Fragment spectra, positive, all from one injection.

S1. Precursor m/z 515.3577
89.0602	100
57.0706	82	C4H9+
121.0650	47	C8H9O+
133.0860	37
233.1899	25	C16H25O+
165.0910	19	C10H13O2+
277.2162	18	C18H29O2+
147.0804	14	C10H11O+
87.0446	10	C4H7O2+
93.0703	7	C7H9+
177.1125	5
149.0965	4	C10H13O+
209.1173	4	C12H17O3+
119.0495	3
135.0804	3
163.1120	3
119.0856	3
91.0547	3
150.0674	3
177.1282	2
159.1165	2
Call: Likely CC(C)(C)CC(C)(C)c1ccc(OCCOCCOCCOCCOCCOCCOCCO)cc1 (C28H50O8, [M+H]+). Likely class: Benzene and substituted derivatives. Estimated probability 0.72. Eluted at 10.0 min.
Chance of each structure for C28H50O8 [M+H]+: 0.72 CC(C)(C)CC(C)(C)c1ccc(OCCOCCOCCOCCOCCOCCOCCO)cc1; 0.28 something else

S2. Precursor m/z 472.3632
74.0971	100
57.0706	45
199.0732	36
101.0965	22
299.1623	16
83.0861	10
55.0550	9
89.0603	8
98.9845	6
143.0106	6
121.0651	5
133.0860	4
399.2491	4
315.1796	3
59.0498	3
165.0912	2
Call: By mass alone: 121.0651 C8H9O+, 101.0965 C6H13O+, 89.0603 C4H9O2+, 83.0861 C6H11+, 74.0971 C4H12N+. Eluted at 10.1 min.

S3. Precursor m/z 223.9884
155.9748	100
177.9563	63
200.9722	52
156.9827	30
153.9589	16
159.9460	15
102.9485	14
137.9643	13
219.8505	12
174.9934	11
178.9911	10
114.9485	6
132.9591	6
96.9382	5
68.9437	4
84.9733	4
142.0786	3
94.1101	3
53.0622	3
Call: Reads as inorganic or metal-containing ion. Estimated probability 0.80. Eluted at 10.2 min.

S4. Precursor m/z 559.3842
89.0602	100	C4H9O2+
57.0706	77	C4H9+
133.0860	38	C6H13O3+
121.0650	33	C8H9O+
233.1900	24	C16H25O+
277.2162	20	C18H29O2+
165.0910	15	C10H13O2+
147.0805	14	C10H11O+
87.0446	13	C4H7O2+
177.1126	5	C8H17O4+
149.0962	5	C10H13O+
93.0703	4	C7H9+
209.1172	4
135.0805	3
119.0858	3
163.1114	3
177.1282	3
91.0546	2
119.0496	2
150.0679	2
Call: Likely Anapoe-X-114, CC(C)(C)CC(C)(C)c1ccc(OCCOCCOCCOCCOCCOCCOCCOCCO)cc1 (C30H54O9, [M+H]+). Estimated probability 0.70. Eluted at 10.0 min.
Chance of each structure for C30H54O9 [M+H]+: 0.70 Anapoe-X-114, CC(C)(C)CC(C)(C)c1ccc(OCCOCCOCCOCCOCCOCCOCCOCCO)cc1; 0.30 something else

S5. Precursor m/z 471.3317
89.0602	100
57.0706	80	C4H9+
121.0650	61	C8H9O+
133.0860	36
165.0911	26	C10H13O2+
233.1900	23	C16H25O+
277.2163	17	C18H29O2+ (loss of C8H18O5)
147.0805	13	C10H11O+
93.0704	9	C7H9+
87.0446	7	C4H7O2+
209.1173	6	C12H17O3+
177.1120	5
149.0963	3
91.0548	3
119.0494	3
135.0804	3
359.2059	3
119.0857	2
177.1278	2
163.1115	2
Call: Likely CC(C)(C)CC(C)(C)c1ccc(OCCOCCOCCOCCOCCOCCO)cc1 (C26H46O7, [M+H]+). Likely class: Benzene and substituted derivatives. Estimated probability 0.77. Eluted at 10.0 min.
Chance of each structure for C26H46O7 [M+H]+: 0.77 CC(C)(C)CC(C)(C)c1ccc(OCCOCCOCCOCCOCCOCCO)cc1; 0.23 something else

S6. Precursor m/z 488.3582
89.0602	100
57.0706	70	C4H9+
121.0650	53	C8H9O+
133.0860	49
165.0910	34	C10H13O2+
277.2162	27
233.1900	24	C16H25O+
359.2064	16	C18H31O7+ (loss of C8H19N)
147.0806	14	C10H11O+
177.1123	12
209.1172	11	C12H17O3+
87.0446	7	C4H7O2+
93.0705	5	C7H9+
471.3350	3
149.0962	3
271.1535	3
119.0496	3
315.1812	3
91.0547	2
321.2434	2
135.0809	2
Call: Likely CC(C)(C)CC(C)(C)c1ccc(OCCOCCOCCOCCOCCOCCO)cc1 (C26H46O7, [M+NH4]+). Estimated probability 0.78. Eluted at 10.0 min.
Chance of each structure for C26H46O7 [M+NH4]+: 0.78 CC(C)(C)CC(C)(C)c1ccc(OCCOCCOCCOCCOCCOCCO)cc1; 0.22 something else

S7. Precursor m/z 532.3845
89.0602	100
57.0706	68	C4H9+
133.0861	55
121.0650	37	C8H9O+
277.2162	27	C18H29O2+
233.1899	26	C16H25O+
165.0911	24	C10H13O2+
177.1123	13
147.0805	12	C10H11O+
87.0445	9	C4H7O2+
209.1174	8	C12H17O3+
403.2327	7	C20H35O8+ (loss of C8H19N)
93.0704	5	C7H9+
149.0958	4
321.2420	3
163.1121	2
515.3632	2
119.0496	2
177.1280	2
259.2068	2
Call: Likely CC(C)(C)CC(C)(C)c1ccc(OCCOCCOCCOCCOCCOCCOCCO)cc1 (C28H50O8, [M+NH4]+). Estimated probability 0.78. Eluted at 10.0 min.
Chance of each structure for C28H50O8 [M+NH4]+: 0.78 CC(C)(C)CC(C)(C)c1ccc(OCCOCCOCCOCCOCCOCCOCCO)cc1; 0.22 something else

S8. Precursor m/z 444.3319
89.0602	100
121.0651	83	C8H9O+
57.0706	81	C4H9+
133.0862	56
165.0911	52	C10H13O2+
315.1804	42	C16H27O6+ (loss of C8H19N)
233.1903	21	C16H25O+
209.1174	19	C12H17O3+
277.2162	18
147.0806	14	C10H11O+
177.1125	10
93.0705	8	C7H9+
227.1270	5
87.0442	4
303.3247	3
149.0957	3
119.0492	2
91.0547	2
427.3045	2
Call: Likely CC(C)(C)CC(C)(C)c1ccc(OCCOCCOCCOCCOCCO)cc1 (C24H42O6, [M+NH4]+). Likely class: Benzene and substituted derivatives. Estimated probability 0.77. Eluted at 10.0 min.
Chance of each structure for C24H42O6 [M+NH4]+: 0.77 CC(C)(C)CC(C)(C)c1ccc(OCCOCCOCCOCCOCCO)cc1; 0.23 something else

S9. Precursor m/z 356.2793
121.0650	100	C8H9O+
57.0706	99	C4H9+
227.1277	69	C12H19O4+ (loss of C8H19N)
165.0910	68	C10H13O2+ (loss of C10H25NO2)
89.0602	54
133.0860	27
93.0704	11	C7H9+
320.2558	11
139.0753	10	C8H11O2+
74.0970	7
113.1324	3
147.0809	3
309.8970	3
183.1006	3
182.9864	2
198.1141	2
75.9342	2
Call: Likely CC(C)(C)CC(C)(C)c1ccc(OCCOCCOCCO)cc1 (C20H34O4, [M+NH4]+). Likely class: Benzene and substituted derivatives. Estimated probability 0.72. Eluted at 10.1 min.
Chance of each structure for C20H34O4 [M+NH4]+: 0.72 CC(C)(C)CC(C)(C)c1ccc(OCCOCCOCCO)cc1; 0.28 something else

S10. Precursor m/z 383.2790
121.0650	100	C8H9O+
57.0706	94	C4H9+
89.0602	78
165.0911	48	C10H13O2+
133.0861	23
271.1538	19	C14H23O5+ (loss of C8H16)
93.0703	14	C7H9+
233.1900	8	C16H25O+ (loss of C6H14O4)
147.0800	8	C10H11O+
209.1174	8	C12H17O3+ (loss of C10H22O2)
277.2162	4	C18H29O2+ (loss of C4H10O3)
80.9482	4
127.1117	3
177.1120	3
95.0494	3
91.0550	3
103.0543	3
119.0492	2
69.0704	2
119.0856	2
111.1170	2
149.0961	2
Call: Likely Triton X-45(n=4), CC(C)(C)CC(C)(C)c1ccc(OCCOCCOCCOCCO)cc1 (C22H38O5, [M+H]+). Estimated probability 0.77. Eluted at 10.1 min.
Chance of each structure for C22H38O5 [M+H]+: 0.77 Triton X-45(n=4), CC(C)(C)CC(C)(C)c1ccc(OCCOCCOCCOCCO)cc1; 0.23 something else

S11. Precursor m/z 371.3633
74.0970	100	C4H12N+
57.0705	10	C4H9+
222.1169	7
285.0088	4
104.0135	3
Call: Tentative composition C22H47N2O2+. Estimated probability 0.78. Eluted at 10.2 min.

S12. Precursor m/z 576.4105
89.0602	100	C4H9O2+
57.0706	62	C4H9+
133.0861	53	C6H13O3+
121.0650	30	C8H9O+
277.2162	29	C18H29O2+
233.1900	26	C16H25O+
165.0912	17	C10H13O2+
87.0446	13	C4H7O2+
147.0805	12	C10H11O+
177.1121	11	C8H17O4+
217.1864	10
209.1174	5	C12H17O3+
191.1064	3
447.2584	3
149.0957	3
131.0702	3
321.2402	3
135.0801	3
93.0701	2
Call: Tentatively Anapoe-X-114, CC(C)(C)CC(C)(C)c1ccc(OCCOCCOCCOCCOCCOCCOCCOCCO)cc1 (C30H54O9, [M+NH4]+). Estimated probability 0.53. Eluted at 10.0 min.
Chance of each structure for C30H54O9 [M+NH4]+: 0.53 Anapoe-X-114, CC(C)(C)CC(C)(C)c1ccc(OCCOCCOCCOCCOCCOCCOCCOCCO)cc1; 0.11 CCCCCCCCc1ccc(OCCOCCOCCOCCOCCOCCOCCOCCO)cc1; 0.36 something else

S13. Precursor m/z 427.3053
89.0602	100
121.0650	93	C8H9O+
57.0706	90	C4H9+
165.0911	42	C10H13O2+
133.0861	40
233.1899	20	C16H25O+ (loss of C8H18O5)
93.0704	13	C7H9+
147.0803	13	C10H11O+
277.2161	11	C18H29O2+ (loss of C6H14O4)
315.1803	8	C16H27O6+ (loss of C8H16)
209.1174	8	C12H17O3+
217.8441	7
177.1134	5
87.0444	4	C4H7O2+
149.0962	4
91.0547	3
119.0857	3
135.0807	2
227.1273	2
177.1272	2
119.0493	2
95.0491	2
Call: Tentatively CC(C)(C)CC(C)(C)c1ccc(OCCOCCOCCOCCOCCO)cc1 (C24H42O6, [M+H]+). Likely class: Benzene and substituted derivatives. Estimated probability 0.69. Eluted at 10.0 min.
Chance of each structure for C24H42O6 [M+H]+: 0.69 CC(C)(C)CC(C)(C)c1ccc(OCCOCCOCCOCCOCCO)cc1; 0.31 something else

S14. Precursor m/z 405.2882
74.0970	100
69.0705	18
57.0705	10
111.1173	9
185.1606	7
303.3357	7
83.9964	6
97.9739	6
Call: By mass alone: 111.1173 C8H15+, 74.0970 C4H12N+, 69.0705 C5H9+, 57.0705 C4H9+. Eluted at 10.2 min.

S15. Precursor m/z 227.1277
121.0650	100	C8H9O+ (loss of C4H10O3)
93.0704	39	C7H9+ (loss of C5H10O4)
89.0603	30	C4H9O2+ (loss of C8H10O2)
95.0493	10	C6H7O+ (loss of C6H12O3)
165.0907	9	C10H13O2+ (loss of C2H6O2)
91.0543	9	C7H7+ (loss of C5H12O4)
69.0704	7	C5H9+ (loss of C7H10O4)
103.0545	6	C8H7+ (loss of C4H12O4)
53.0392	6	C4H5+ (loss of C8H14O4)
83.0858	6	C6H11+ (loss of C6H8O4)
171.1172	5
105.0453	4
147.0793	4
57.0704	3
81.0705	3
135.1164	3
157.1008	3
209.1315	3
85.0661	3
109.1014	3
Call: Likely formula C12H18O4 ([M+H]+, ion C12H19O4+). Estimated probability 0.80. Eluted at 10.1 min.
Chance of each structure for C12H18O4 [M+H]+: 0.47 2-[2-(2-phenoxyethoxy)ethoxy]ethanol, OCCOCCOCCOc1ccccc1; 0.53 something else

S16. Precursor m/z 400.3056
57.0706	100	C4H9+
121.0650	61	C8H9O+
89.0602	55
271.1540	43	C14H23O5+ (loss of C8H19N)
165.0911	38	C10H13O2+
133.0860	24
101.0965	17	C6H13O+
55.0550	15	C4H7+
199.0731	15
58.0739	13
98.9845	12
83.0861	11	C6H11+
102.0998	9
209.1174	9	C12H17O3+ (loss of C10H25NO2)
200.0765	9
233.1905	7
74.0971	7
143.0106	6
147.0809	6	C10H11O+
93.0705	5	C7H9+
56.0582	4
84.0894	4
277.2158	4
183.1015	4	C10H15O3+
177.1120	3
59.0498	3
125.0001	2
300.1656	2
Call: Tentatively Triton X-45(n=4), CC(C)(C)CC(C)(C)c1ccc(OCCOCCOCCOCCO)cc1 or a related isomer (C22H38O5, [M+NH4]+). Estimated probability 0.51. Eluted at 10.1 min.
Chance of each structure for C22H38O5 [M+NH4]+: 0.34 Triton X-45(n=4), CC(C)(C)CC(C)(C)c1ccc(OCCOCCOCCOCCO)cc1; 0.66 something else

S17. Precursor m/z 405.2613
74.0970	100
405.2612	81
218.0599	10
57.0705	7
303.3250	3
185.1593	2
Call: Tentative composition C22H38NaO5+. Another ion of the same compound would help confirm this. Some main peaks are unassigned, so the spectrum may be mixed. Eluted at 10.2 min.

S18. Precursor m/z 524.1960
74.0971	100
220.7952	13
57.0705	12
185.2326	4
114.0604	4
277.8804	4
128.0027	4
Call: Candidate ion formulas, none certain: C25H36NO7P2+ 0.12. By mass alone: 74.0971 C4H12N+. Eluted at 10.1 min.

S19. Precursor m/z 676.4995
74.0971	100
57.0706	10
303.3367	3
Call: Candidate ion formulas, none certain: C36H70NO10+ 0.32. By mass alone: 74.0971 C4H12N+. Eluted at 10.0 min.

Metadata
Source given for the study: environmental samples
Instrument: Q Exactive
Preparation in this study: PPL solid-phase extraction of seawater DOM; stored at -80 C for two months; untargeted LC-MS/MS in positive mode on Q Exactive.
Method: LC-MS/MS positive mode, Q Exactive
Setting: shipboard incubation experiment
Material: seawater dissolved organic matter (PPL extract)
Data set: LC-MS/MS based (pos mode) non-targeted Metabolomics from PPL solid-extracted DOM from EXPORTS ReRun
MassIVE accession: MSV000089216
